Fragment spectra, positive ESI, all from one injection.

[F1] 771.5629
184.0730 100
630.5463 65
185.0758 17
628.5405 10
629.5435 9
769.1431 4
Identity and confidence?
Best ion formula, uncertain: C42H80N2O8P+. Estimated probability 0.79. RT 7.0 min.
Peak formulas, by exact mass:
  184.0730 C5H15NO4P+
  628.5405 C37H75NO4P+
  630.5463 C40H72NO4+

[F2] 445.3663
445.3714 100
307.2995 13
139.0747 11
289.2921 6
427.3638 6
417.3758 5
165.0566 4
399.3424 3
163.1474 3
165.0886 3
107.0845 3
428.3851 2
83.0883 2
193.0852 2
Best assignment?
By mass alone: 163.1474 C12H19+, 107.0845 C8H11+. RT 7.0 min.

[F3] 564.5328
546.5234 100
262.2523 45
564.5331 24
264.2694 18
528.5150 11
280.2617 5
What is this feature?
A weak lead: Cer 36:2;O2, C36H69NO3, [M+H]+. Estimated probability 0.58. RT 7.0 min.
Peak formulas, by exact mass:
  262.2523 C18H32N+
  264.2694 C18H34N+
  280.2617 C18H34NO+
  528.5150 C36H66NO+
  546.5234 C36H68NO2+
  564.5331 C36H70NO3+ (precursor)

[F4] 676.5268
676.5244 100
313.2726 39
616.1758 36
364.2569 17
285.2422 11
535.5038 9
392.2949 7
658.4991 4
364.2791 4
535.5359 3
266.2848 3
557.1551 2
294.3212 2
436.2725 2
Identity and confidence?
Ion formula C37H75NO7P+; adduct and structure open. A better scan would help confirm this. RT 7.1 min.

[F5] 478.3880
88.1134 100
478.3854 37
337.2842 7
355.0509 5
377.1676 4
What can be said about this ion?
Best ion formula, uncertain: C29H52NO4+. A better scan would help confirm this. RT 7.2 min.

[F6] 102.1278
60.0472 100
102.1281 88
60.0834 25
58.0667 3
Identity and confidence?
Best ion formula, uncertain: C6H16N+. Some main peaks are unassigned, so the spectrum may be mixed. RT 7.4 min.

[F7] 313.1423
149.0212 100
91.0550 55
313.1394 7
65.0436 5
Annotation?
Ion formula C19H21O4+; adduct and structure open. A better scan would help confirm this. RT 7.4 min.

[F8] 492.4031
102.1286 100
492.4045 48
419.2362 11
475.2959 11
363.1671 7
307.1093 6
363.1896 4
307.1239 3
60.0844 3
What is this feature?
Best ion formula, uncertain: C30H54NO4+. The call may need more than this one scan. RT 7.4 min.

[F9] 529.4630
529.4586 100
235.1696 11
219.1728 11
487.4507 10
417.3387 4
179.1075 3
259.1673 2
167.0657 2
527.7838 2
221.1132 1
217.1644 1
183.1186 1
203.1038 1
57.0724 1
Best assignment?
Neutral losses: C2H2O to 487.4507. Tentative formulas, best first: C35H61O3+ 0.39. RT 7.4 min.

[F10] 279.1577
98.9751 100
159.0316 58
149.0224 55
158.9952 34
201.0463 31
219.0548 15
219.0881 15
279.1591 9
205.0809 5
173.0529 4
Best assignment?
Probably not a sample metabolite as such: calcium adduct ion, CaC10H27N2O4+. Estimated probability 0.73. RT 7.5 min.

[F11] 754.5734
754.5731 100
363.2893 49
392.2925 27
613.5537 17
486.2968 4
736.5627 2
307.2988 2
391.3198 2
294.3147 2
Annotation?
A weak lead: PE O-38:4, C43H80NO7P, [M+H]+. Estimated probability 0.60. RT 7.5 min.
Peak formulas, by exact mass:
  363.2893 C23H39O3+
  486.2968 C25H45NO6P+
  613.5537 C41H73O3+
  736.5627 C43H79NO6P+
  754.5731 C43H81NO7P+ (precursor)

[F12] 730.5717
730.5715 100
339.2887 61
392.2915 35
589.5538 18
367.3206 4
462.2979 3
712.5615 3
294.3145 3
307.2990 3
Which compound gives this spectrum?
A weak lead: PE O-36:2, C41H80NO7P, [M+H]+. Estimated probability 0.55. RT 7.6 min.
Peak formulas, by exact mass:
  294.3145 C20H40N+
  307.2990 C21H39O+
  339.2887 C21H39O3+
  367.3206 C23H43O3+
  392.2915 C20H43NO4P+
  462.2979 C23H45NO6P+
  589.5538 C39H73O3+
  712.5615 C41H79NO6P+
  730.5715 C41H81NO7P+ (precursor)

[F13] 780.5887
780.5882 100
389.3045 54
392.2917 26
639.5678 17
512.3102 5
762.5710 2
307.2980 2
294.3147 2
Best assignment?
A weak lead: PE O-40:5, C45H82NO7P, [M+H]+. Estimated probability 0.52. RT 7.6 min.
Peak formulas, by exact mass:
  389.3045 C25H41O3+
  392.2917 C20H43NO4P+
  512.3102 C27H47NO6P+
  639.5678 C43H75O3+
  780.5882 C45H83NO7P+ (precursor)

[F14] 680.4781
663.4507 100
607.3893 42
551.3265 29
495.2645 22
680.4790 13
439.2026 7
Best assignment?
Likely Tris(2,4-di-tert-butylphenyl)phosphate, CC(C)(C)c1ccc(OP(=O)(Oc2ccc(C(C)(C)C)cc2C(C)(C)C)Oc2ccc(C(C)(C)C)cc2C(C)(C)C)c(C(C)(C)C)c1 (C42H63O4P, [M+NH4]+). Likely class: Organic phosphoric acids and derivatives. Estimated probability 0.73. RT 7.7 min.
Possible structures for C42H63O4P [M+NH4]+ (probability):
  Tris(2,4-di-tert-butylphenyl)phosphate, CC(C)(C)c1ccc(OP(=O)(Oc2ccc(C(C)(C)C)cc2C(C)(C)C)Oc2ccc(C(C)(C)C)cc2C(C)(C)C)c(C(C)(C)C)c1 0.73
  tris(3,5-ditert-butylphenyl) phosphate, CC(C)(C)c1cc(OP(=O)(Oc2cc(C(C)(C)C)cc(C(C)(C)C)c2)Oc2cc(C(C)(C)C)cc(C(C)(C)C)c2)cc(C(C)(C)C)c1 0.04
  none of these 0.23
Peak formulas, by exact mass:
  439.2026 C26H32O4P+
  495.2645 C30H40O4P+
  551.3265 C34H48O4P+
  607.3893 C38H56O4P+
  663.4507 C42H64O4P+
  680.4790 C42H67NO4P+ (precursor)

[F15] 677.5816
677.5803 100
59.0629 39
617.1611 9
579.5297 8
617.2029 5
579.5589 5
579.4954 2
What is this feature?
Ion formula C41H77N2O5+; adduct and structure open. Another ion of the same compound would help confirm this. RT 7.7 min.

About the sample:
Species: Homo sapiens
Material: plasma
Project: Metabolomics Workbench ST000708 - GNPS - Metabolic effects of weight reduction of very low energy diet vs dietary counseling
